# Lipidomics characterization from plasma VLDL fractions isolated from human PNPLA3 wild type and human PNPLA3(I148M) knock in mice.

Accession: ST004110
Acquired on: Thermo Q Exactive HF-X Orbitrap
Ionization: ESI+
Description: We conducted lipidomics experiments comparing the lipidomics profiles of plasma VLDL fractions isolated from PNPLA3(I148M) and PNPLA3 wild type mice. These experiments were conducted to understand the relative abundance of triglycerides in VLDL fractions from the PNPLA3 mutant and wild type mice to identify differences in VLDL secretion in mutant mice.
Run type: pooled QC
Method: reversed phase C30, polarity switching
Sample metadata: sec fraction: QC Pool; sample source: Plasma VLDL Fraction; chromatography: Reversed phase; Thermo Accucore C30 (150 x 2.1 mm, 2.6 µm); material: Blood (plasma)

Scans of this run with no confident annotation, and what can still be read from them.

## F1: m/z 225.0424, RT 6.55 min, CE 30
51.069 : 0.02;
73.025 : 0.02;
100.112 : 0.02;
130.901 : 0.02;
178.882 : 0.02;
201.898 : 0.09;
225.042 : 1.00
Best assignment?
Likely inorganic or metal-containing ion. A better scan would help confirm this.

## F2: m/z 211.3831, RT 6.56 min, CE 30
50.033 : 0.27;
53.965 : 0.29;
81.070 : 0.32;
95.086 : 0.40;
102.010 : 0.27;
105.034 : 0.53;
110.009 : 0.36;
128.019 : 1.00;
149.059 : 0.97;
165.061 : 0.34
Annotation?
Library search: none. No confident formula. The spectrum may be mixed.

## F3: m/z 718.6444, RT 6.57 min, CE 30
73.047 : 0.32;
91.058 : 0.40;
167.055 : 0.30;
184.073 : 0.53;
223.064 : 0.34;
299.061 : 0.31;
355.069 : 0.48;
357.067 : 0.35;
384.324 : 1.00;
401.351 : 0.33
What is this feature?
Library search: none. No confident formula. The spectrum may be mixed.

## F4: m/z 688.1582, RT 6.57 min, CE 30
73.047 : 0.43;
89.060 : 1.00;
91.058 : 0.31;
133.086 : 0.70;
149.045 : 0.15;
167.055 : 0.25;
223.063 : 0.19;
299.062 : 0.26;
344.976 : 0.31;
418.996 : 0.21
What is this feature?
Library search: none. No confident formula. By mass alone: 149.045 C5H9O5+, 133.086 C6H13O3+, 89.060 C4H9O2+.

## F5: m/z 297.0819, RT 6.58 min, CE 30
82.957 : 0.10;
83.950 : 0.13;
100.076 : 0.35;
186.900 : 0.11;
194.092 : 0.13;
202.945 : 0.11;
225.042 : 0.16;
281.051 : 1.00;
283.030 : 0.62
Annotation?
Tentatively Fluzinamide, CNC(=O)N1CC(Oc2cccc(C(F)(F)F)c2)C1 (C12H13F3N2O2, [M+Na]+).

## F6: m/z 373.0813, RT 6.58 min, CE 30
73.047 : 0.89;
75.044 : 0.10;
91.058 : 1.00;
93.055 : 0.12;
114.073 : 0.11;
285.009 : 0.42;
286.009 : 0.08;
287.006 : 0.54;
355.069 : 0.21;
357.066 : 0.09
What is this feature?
Likely siloxane background ion. The spectrum may be mixed.

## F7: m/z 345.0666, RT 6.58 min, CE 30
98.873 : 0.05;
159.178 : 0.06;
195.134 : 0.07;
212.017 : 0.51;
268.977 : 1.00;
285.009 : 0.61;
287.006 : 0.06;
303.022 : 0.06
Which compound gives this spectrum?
Likely inorganic or metal-containing ion. A better scan would help confirm this.

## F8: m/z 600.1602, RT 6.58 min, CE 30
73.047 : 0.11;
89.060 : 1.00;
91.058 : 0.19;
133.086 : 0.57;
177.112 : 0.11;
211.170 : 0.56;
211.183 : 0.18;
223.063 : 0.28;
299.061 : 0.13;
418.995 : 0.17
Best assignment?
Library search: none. No confident formula. By mass alone: 133.086 C6H13O3+, 89.060 C4H9O2+.

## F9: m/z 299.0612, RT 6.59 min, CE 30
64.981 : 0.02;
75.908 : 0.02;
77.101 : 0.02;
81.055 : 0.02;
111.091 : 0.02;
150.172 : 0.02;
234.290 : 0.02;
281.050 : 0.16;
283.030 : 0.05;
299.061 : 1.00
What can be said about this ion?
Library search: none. No confident formula. Losses from the precursor: H2O to 281.050.

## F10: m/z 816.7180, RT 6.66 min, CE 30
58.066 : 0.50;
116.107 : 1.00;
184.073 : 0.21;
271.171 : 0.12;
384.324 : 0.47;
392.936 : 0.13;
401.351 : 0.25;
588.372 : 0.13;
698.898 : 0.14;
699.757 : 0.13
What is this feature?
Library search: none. No confident formula. By mass alone: 116.107 C6H14NO+.

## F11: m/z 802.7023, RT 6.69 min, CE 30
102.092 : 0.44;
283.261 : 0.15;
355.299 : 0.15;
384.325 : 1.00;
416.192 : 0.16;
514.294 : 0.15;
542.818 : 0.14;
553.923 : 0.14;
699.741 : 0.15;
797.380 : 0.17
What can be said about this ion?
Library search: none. No confident formula. By mass alone: 102.092 C5H12NO+.

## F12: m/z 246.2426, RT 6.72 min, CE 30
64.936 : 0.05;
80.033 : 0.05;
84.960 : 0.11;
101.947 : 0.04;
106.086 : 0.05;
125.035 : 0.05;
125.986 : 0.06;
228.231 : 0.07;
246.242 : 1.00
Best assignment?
Best ion formula, uncertain: C14H32NO2+.

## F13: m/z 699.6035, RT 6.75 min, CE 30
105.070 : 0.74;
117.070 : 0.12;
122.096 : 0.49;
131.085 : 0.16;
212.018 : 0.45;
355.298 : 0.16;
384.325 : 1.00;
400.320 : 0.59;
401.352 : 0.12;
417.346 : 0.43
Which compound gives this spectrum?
Best ion formula, uncertain: C44H79N2O4+.
Possible structures for C44H78N2O4 [M+H]+ (probability): CCCCCCC(O)CC=CCCCCCCCC(=O)NCc1cccc(CNC(=O)CCCCCCCCCCC(O)CCCCCC)c1 (in silico), p=0.15; something else, p=0.85

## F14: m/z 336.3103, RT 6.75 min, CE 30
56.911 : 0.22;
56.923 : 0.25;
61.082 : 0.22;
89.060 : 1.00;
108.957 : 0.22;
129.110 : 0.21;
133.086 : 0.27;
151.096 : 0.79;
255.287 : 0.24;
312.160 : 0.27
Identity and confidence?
[M+NH4]+ of C18H38O4; probably Triethylene Glycol Monododecyl Ether, CCCCCCCCCCCCOCCOCCOCCO or a near isomer.
Possible structures for C18H38O4 [M+NH4]+ (probability): Triethylene Glycol Monododecyl Ether, CCCCCCCCCCCCOCCOCCOCCO, p=0.43; 1-[2-[2-(2-hexoxyethoxy)ethoxy]ethoxy]hexane, CCCCCCOCCOCCOCCOCCCCCC, p=0.03; something else, p=0.54

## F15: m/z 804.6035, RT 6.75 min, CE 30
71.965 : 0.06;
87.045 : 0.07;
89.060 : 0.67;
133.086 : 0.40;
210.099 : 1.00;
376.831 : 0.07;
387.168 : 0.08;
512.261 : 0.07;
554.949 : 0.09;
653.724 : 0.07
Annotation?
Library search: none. No confident formula. By mass alone: 133.086 C6H13O3+, 89.060 C4H9O2+, 87.045 C4H7O2+.

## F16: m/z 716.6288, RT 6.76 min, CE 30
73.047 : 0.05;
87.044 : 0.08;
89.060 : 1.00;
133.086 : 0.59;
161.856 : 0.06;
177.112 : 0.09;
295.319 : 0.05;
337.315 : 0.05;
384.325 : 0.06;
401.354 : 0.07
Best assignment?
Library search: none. No confident formula. By mass alone: 133.086 C6H13O3+, 89.060 C4H9O2+, 87.044 C4H7O2+. The spectrum may be mixed.

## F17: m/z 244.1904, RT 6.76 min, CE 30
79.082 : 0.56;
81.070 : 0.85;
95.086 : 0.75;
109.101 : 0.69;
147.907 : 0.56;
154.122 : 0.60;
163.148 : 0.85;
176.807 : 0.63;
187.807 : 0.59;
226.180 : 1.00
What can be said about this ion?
Best ion formula, uncertain: C13H26NO3+.

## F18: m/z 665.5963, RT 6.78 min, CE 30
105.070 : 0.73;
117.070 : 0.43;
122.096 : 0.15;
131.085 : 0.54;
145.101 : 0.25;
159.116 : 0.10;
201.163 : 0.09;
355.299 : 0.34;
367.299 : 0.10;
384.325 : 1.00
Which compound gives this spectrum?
Peaks explained: 131.085 C10H11+, 105.070 C8H9+. Best ion formula, uncertain: C44H77N2O2+.
Possible structures for C44H76N2O2 [M+H]+ (probability): CCCCCCCCC=CCCCCCCCC(=O)NCc1cccc(CNC(=O)CCCCCCCC=CCCCCCCCC)c1, p=0.11; CCCCCCCCC=CCCCCCCCC(=O)NCc1ccc(CNC(=O)CCCCCCCC=CCCCCCCCC)cc1, p=0.05; something else, p=0.84

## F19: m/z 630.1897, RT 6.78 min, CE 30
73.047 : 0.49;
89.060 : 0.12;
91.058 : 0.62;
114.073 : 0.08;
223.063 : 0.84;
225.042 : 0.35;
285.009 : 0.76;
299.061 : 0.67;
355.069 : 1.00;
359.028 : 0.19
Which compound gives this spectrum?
Likely siloxane background ion.

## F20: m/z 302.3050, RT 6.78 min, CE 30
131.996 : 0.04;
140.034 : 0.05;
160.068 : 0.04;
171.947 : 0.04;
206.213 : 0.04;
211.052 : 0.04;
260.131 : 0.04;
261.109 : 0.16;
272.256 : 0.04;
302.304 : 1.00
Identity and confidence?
Best ion formula, uncertain: C18H40NO2+.

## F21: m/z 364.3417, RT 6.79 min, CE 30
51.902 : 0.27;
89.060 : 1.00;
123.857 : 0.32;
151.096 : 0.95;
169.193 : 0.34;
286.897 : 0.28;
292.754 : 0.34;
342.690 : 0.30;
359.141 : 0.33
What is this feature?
Best ion formula, uncertain: C20H46NO4+. Some main peaks are unassigned, so the spectrum may be mixed.

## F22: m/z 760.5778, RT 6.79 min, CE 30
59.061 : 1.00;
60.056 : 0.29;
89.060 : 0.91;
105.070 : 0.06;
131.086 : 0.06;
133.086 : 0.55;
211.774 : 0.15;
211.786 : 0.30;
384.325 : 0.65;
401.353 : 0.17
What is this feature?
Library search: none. No confident formula. By mass alone: 133.086 C6H13O3+, 131.086 C10H11+, 105.070 C8H9+, 89.060 C4H9O2+. The spectrum may be mixed.

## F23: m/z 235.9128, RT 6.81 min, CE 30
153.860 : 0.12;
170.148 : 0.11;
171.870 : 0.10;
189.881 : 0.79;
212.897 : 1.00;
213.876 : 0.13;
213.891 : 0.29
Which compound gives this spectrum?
Likely inorganic or metal-containing ion.

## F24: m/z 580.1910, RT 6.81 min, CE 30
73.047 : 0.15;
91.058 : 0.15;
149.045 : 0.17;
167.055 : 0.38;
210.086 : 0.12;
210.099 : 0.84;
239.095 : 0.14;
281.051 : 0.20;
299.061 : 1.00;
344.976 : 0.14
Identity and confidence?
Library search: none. No confident formula. By mass alone: 149.045 C5H9O5+.

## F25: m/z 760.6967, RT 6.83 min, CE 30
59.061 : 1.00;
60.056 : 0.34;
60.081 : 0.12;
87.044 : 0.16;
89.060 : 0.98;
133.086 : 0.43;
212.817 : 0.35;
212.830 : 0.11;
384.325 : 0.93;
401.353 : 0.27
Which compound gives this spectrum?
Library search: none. No confident formula. By mass alone: 133.086 C6H13O3+, 89.060 C4H9O2+, 87.044 C4H7O2+.

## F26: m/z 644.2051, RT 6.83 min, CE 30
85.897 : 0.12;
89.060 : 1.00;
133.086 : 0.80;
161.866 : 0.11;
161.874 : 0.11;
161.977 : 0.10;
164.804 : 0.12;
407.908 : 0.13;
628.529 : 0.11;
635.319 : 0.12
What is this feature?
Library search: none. No confident formula. By mass alone: 133.086 C6H13O3+, 89.060 C4H9O2+. The spectrum may be mixed.

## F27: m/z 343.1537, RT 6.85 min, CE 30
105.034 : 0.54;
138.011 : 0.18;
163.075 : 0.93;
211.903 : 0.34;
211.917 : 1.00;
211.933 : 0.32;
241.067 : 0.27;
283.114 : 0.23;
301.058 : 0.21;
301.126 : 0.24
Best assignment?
Best ion formula, uncertain: C20H23O5+. This ion alone may not settle the call. Some main peaks are unassigned, so the spectrum may be mixed. The spectrum may be mixed.

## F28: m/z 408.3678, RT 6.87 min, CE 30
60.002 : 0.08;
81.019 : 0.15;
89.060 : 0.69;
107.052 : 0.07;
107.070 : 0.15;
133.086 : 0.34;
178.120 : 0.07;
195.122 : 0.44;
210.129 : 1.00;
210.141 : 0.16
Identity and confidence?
Best ion formula, uncertain: C22H50NO5+. The call may need more than this one scan.
Possible structures for C22H46O5 [M+NH4]+ (probability): 2-[2-[2-(2-tetradecoxyethoxy)ethoxy]ethoxy]ethanol, CCCCCCCCCCCCCCOCCOCCOCCOCCO, p=0.19; something else, p=0.81

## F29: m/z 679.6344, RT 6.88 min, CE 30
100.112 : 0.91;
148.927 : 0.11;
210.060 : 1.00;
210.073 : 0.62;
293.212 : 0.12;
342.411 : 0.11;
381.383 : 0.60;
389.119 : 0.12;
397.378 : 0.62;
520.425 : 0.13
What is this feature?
The ion is C42H83N2O4+. A better scan would help confirm this. Some main peaks are unassigned, so the spectrum may be mixed.

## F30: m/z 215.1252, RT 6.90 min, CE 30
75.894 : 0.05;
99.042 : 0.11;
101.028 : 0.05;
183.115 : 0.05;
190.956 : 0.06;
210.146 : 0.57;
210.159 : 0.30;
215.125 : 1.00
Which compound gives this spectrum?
Best ion formula, uncertain: C9H20NaO4+. A better scan would help confirm this.
